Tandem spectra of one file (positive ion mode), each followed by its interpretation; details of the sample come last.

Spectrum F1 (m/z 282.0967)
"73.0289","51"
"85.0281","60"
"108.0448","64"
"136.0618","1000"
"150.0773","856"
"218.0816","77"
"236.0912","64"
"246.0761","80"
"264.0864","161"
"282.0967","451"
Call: Ion formula probably C13H16NO6+. The call may need more than this one scan. Retention 0.5 min.

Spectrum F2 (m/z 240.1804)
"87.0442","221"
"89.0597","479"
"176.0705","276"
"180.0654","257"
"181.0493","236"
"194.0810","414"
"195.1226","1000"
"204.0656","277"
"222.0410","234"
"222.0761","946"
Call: Ion formula probably C10H26NO5+. Retention 0.5 min.

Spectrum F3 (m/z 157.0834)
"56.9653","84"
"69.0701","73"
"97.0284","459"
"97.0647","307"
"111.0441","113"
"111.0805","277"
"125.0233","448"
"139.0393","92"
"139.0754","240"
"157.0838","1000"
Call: Fragments with one fitting formula: 111.0441 C6H7O2+, 97.0284 C5H5O2+. Retention 0.5 min.

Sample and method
Species: Homo sapiens
MS platform: Q Exactive
This injection: clinical group: Staphylococcus aureus device infection; material: nasal cavity swab; time: day 18; method: C18 reverse phase, positive ESI, Q Exactive; extract: ethanol-water (1:1); treatment: bacteriophage therapy with antibiotics
Project: Bacteriophage
